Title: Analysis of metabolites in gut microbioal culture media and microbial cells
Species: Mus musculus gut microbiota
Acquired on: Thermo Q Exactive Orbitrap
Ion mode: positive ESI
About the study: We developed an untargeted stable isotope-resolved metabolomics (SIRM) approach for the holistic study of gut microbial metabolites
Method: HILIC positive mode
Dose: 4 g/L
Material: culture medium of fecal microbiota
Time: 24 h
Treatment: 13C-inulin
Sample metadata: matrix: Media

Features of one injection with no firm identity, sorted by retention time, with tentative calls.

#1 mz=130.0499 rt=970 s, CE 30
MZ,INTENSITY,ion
70.0658,100,
84.0449,25,C4H6NO+
84.0813,19,
114.0915,13,
128.0710,8,
130.0499,8,precursor
82.0657,5,
72.0815,5,
112.1123,5,
71.0692,5,
112.0759,4,
Result: Ion formula C5H8NO3+; adduct and structure open. A better scan would help confirm this. Confidence 0.98. The spectrum may be mixed.
Structure candidates, most likely first: Pyroglutamic acid, O=C1CCC(C(=O)O)N1 as [M+H]+: 29%; 4-hydroxy-2,3-dihydro-1H-pyrrole-2-carboxylic acid, O=C(O)C1CC(O)=CN1 as [M+H]+: 7%; 3,4-dihydro-2H-1,4-oxazine-3-carboxylic acid, O=C(O)C1COC=CN1 as [M+H]+: 4%; glutamic acid, NC(CCC(=O)O)C(=O)O as [M+H-H2O]+: 4%; other: 56%

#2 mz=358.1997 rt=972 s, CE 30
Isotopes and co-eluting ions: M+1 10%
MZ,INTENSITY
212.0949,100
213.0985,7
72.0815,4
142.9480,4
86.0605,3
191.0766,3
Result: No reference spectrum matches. Formula: undetermined.

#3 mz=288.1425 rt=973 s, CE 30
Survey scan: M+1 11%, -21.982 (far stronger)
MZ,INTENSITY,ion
288.1426,100,precursor
72.0815,3,C4H10N+
199.1078,2,C10H14N3Na+•
142.9480,2,
191.0765,2,
129.1384,1,C7H17N2+
286.2073,1,
112.1123,1,C7H14N+
84.0812,1,C5H10N+
229.1180,1,C11H16N3NaO+•
215.1745,1,
72.0343,1,
Result: C12H19N5NaO2+; most likely C12H19N5O2 as [M+Na]+. No structure assigned. This ion alone may not settle the call. Confidence 0.71.

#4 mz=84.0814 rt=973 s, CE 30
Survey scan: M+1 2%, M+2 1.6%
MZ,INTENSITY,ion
84.0813,100,precursor
68.0502,12,C4H6N+
56.0504,12,C3H6N+
55.0551,3,C4H7+
67.0550,2,C5H7+
82.0656,1,
57.0707,1,C4H9+
Result: C5H10N+; most likely C5H9N as [M+H]+. No structure assigned. Confidence 0.80.
Structure candidates for C5H9N [M+H]+, most likely first: Pentanenitrile, CCCCC#N: 11%; 1-Piperideine, C1=NCCCC1: 10%; 2-methyl-1-azabicyclo[1.1.1]pentane, CC1C2CN1C2: 9%; 1,2,3,6-Tetrahydropyridine, C1=CCNCC1: 8%; 2-ethylcyclopropen-1-amine, CCC1=C(N)C1: 4%; other: 58%

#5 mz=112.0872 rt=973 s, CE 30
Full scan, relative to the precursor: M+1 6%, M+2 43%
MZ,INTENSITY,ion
95.0608,100,C5H7N2+
112.0871,51,precursor
70.0659,41,C4H8N+
96.0812,27,
83.0609,11,C4H7N2+
110.0715,8,
96.0642,6,
68.0502,4,C4H6N+
72.0815,4,
58.0660,3,
55.0551,3,
93.0704,3,
84.0813,3,
Result: [M+H]+ of C5H9N3, probably Histamine, NCCc1c[nH]cn1. Confidence 0.79.
Structure candidates for C5H9N3 [M+H]+, most likely first: Histamine, NCCc1c[nH]cn1: 79%; other: 21%

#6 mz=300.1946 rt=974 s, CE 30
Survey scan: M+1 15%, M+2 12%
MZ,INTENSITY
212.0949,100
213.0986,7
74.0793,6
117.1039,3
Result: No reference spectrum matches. Formula: undetermined.

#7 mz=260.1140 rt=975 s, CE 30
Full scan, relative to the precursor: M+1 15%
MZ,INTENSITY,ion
123.0554,100,C6H7N2O+
124.0587,9,
169.0970,6,
199.1075,5,
128.0721,4,
126.0654,4,
70.0659,4,
258.1558,4,
125.0621,3,
138.0662,3,
Result: C12H14N5O2+; most likely C12H13N5O2 as [M+H]+. No structure assigned. Confidence 0.78.

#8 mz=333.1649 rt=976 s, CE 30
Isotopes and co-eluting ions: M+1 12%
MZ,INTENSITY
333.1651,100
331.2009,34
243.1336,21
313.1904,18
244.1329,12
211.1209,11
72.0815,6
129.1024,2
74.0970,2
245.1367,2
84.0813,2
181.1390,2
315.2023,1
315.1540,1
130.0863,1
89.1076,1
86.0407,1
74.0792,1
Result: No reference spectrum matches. Formula: undetermined. Low-mass fragments fit 74.0970 C4H12N+, 72.0815 C4H10N+.
